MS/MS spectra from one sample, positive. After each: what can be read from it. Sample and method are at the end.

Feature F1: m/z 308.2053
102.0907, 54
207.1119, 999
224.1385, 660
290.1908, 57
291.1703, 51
Small ions: 102.0907 C5H12NO+. Eluted at 342 s.

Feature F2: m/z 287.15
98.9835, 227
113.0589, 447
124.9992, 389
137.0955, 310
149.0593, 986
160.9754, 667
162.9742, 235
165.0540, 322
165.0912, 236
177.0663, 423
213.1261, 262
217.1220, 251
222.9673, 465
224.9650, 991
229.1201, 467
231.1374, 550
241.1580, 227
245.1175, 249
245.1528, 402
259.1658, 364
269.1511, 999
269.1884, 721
Small ions: 137.0955 C9H13O+, 113.0589 C6H9O2+. Eluted at 360 s.

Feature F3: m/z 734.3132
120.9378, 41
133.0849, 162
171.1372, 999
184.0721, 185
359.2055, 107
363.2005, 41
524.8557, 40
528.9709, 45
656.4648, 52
Small ions: 171.1372 C10H19O2+. Eluted at 386 s.

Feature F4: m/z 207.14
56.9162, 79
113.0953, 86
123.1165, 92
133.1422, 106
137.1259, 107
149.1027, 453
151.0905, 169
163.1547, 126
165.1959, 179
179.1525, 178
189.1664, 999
Unknown. Eluted at 357 s.

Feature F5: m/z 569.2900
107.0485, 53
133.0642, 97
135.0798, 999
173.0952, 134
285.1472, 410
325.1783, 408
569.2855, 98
Small ions: 135.0798 C9H11O+, 107.0485 C7H7O+. Eluted at 403 s.

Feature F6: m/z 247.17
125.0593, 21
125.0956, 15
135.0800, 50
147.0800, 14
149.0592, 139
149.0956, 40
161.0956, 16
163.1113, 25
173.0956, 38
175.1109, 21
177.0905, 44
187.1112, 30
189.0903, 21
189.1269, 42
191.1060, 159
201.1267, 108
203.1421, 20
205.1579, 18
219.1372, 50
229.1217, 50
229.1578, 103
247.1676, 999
Small ions: 163.1113 C11H15O+, 149.0956 C10H13O+, 135.0800 C9H11O+, 125.0956 C8H13O+, 125.0593 C7H9O2+. Eluted at 399 s.

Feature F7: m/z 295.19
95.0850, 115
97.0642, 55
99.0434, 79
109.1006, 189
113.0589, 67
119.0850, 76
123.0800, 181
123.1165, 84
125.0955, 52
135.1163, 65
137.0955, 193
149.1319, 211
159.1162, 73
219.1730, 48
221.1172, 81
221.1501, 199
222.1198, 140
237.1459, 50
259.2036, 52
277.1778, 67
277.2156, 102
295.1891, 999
Small ions: 159.1162 C12H15+, 149.1319 C11H17+, 137.0955 C9H13O+, 135.1163 C10H15+, 125.0955 C8H13O+, 123.1165 C9H15+, 123.0800 C8H11O+, 119.0850 C9H11+, 113.0589 C6H9O2+, 109.1006 C8H13+, 99.0434 C5H7O2+, 97.0642 C6H9O+, 95.0850 C7H11+. Eluted at 382 s.

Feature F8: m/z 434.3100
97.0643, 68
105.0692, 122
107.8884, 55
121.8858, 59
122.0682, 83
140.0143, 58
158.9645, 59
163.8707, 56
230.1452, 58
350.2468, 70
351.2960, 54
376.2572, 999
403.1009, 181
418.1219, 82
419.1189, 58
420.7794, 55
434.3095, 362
Small ions: 105.0692 C8H9+, 97.0643 C6H9O+. Eluted at 434 s.

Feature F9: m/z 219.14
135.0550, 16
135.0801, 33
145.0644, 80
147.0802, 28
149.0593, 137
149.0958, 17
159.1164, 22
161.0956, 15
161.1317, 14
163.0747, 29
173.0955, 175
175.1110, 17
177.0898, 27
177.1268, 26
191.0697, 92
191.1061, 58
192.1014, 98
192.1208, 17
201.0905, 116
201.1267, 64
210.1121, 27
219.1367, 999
Unknown. Eluted at 368 s.

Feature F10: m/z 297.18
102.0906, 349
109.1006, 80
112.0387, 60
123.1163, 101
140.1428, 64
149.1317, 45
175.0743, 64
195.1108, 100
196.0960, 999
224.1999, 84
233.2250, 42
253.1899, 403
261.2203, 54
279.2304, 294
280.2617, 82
Small ions: 140.1428 C9H18N+, 123.1163 C9H15+, 112.0387 C5H6NO2+, 109.1006 C8H13+, 102.0906 C5H12NO+. Eluted at 413 s.

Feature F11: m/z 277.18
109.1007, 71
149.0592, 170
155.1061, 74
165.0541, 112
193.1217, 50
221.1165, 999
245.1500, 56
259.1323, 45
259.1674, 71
Small ions: 155.1061 C9H15O2+, 109.1007 C8H13+. Eluted at 391 s.

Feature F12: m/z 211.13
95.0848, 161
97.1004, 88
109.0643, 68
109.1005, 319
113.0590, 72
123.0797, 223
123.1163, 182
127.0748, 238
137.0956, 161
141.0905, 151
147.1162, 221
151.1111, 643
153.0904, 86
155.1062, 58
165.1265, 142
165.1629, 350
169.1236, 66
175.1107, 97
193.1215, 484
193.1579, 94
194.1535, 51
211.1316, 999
Small ions: 165.1265 C11H17O+, 155.1062 C9H15O2+, 141.0905 C8H13O2+, 137.0956 C9H13O+, 97.1004 C7H13+. Eluted at 353 s.

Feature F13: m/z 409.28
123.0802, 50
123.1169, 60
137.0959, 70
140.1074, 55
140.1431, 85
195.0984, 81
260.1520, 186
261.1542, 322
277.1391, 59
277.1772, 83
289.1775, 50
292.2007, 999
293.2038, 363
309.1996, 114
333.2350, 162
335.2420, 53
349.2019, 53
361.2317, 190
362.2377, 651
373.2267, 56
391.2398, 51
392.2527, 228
Small ions: 140.1431 C9H18N+, 137.0959 C9H13O+, 123.1169 C9H15+, 123.0802 C8H11O+. Eluted at 408 s.

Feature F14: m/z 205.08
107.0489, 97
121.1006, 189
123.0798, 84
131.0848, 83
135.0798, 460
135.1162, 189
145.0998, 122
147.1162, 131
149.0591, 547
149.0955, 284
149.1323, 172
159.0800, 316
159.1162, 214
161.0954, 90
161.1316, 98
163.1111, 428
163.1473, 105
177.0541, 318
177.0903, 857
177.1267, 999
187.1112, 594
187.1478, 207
Small ions: 145.0998 C11H13+, 131.0848 C10H11+. Eluted at 353 s.

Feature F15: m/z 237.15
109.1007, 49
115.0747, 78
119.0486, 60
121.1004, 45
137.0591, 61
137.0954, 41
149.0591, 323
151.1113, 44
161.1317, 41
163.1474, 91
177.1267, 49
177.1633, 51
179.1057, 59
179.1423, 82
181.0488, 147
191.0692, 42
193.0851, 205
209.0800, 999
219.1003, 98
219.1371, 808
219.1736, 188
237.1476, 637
No confident match or formula. Eluted at 398 s.

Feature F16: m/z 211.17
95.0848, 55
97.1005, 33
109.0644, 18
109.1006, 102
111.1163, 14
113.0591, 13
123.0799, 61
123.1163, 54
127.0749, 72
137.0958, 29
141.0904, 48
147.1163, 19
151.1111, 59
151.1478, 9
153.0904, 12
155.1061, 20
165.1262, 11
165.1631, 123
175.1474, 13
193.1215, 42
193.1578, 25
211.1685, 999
Small ions: 165.1631 C12H21+, 155.1061 C9H15O2+, 151.1478 C11H19+, 151.1111 C10H15O+, 141.0904 C8H13O2+, 137.0958 C9H13O+, 127.0749 C7H11O2+, 123.1163 C9H15+, 123.0799 C8H11O+, 113.0591 C6H9O2+, 111.1163 C8H15+, 109.1006 C8H13+, 109.0644 C7H9O+, 97.1005 C7H13+, 95.0848 C7H11+. Eluted at 417 s.

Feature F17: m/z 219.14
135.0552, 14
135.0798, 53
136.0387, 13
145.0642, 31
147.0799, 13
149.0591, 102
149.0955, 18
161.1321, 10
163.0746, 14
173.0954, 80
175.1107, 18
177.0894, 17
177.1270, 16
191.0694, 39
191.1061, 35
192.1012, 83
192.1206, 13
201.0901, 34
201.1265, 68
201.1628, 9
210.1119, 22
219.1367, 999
Not annotated. Eluted at 429 s.

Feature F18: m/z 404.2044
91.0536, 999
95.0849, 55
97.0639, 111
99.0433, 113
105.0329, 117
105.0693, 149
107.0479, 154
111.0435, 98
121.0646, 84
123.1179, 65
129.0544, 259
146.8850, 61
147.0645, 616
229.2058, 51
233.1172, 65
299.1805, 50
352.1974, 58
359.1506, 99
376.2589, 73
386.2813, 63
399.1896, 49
Small ions: 129.0544 C6H9O3+, 121.0646 C8H9O+, 111.0435 C6H7O2+, 105.0693 C8H9+, 95.0849 C7H11+, 91.0536 C7H7+. Eluted at 365 s.

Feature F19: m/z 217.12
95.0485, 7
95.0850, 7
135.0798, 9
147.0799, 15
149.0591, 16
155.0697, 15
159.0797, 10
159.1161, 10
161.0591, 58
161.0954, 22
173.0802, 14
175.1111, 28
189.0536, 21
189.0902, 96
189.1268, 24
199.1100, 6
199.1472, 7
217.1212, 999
Small ions: 159.1161 C12H15+, 135.0798 C9H11O+, 95.0850 C7H11+, 95.0485 C6H7O+. Eluted at 341 s.

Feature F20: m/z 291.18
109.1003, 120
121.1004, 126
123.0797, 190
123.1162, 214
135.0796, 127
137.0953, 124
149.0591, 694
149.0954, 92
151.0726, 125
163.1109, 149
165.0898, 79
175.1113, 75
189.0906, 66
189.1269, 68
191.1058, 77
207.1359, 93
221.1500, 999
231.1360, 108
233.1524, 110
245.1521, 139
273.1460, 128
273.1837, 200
Small ions: 123.1162 C9H15+, 109.1003 C8H13+. Eluted at 398 s.

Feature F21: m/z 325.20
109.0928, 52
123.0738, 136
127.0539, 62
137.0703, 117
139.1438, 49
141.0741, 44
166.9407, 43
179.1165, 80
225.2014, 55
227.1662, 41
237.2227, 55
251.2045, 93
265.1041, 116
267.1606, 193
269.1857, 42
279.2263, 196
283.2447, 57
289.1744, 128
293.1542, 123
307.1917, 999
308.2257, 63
Small ions: 137.0703 C7H9N2O+, 127.0539 C10H7+. Eluted at 367 s.

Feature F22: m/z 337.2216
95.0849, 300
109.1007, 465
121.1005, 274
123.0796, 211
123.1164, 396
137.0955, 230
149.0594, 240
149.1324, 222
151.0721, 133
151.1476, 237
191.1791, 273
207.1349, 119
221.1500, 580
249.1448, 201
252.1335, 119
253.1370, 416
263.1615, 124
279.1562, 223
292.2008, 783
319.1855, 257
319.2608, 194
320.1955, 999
Small ions: 137.0955 C9H13O+, 123.1164 C9H15+, 123.0796 C8H11O+, 121.1005 C9H13+, 109.1007 C8H13+, 95.0849 C7H11+. Eluted at 379 s.

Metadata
Organism: Homo sapiens
Instrument: LTQ Orbitrap Velos
Study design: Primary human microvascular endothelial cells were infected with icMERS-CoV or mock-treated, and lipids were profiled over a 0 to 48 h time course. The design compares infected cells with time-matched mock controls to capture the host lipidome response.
Extract: MPLEx chloroform phase (lipids)
Method: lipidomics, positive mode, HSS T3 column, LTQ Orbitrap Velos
Treatment: mock infection
Time: 0 h
Material: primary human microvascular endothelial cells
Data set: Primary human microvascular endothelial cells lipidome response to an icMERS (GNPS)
Keywords: omics, lipidomics, MERS-CoV
Accession: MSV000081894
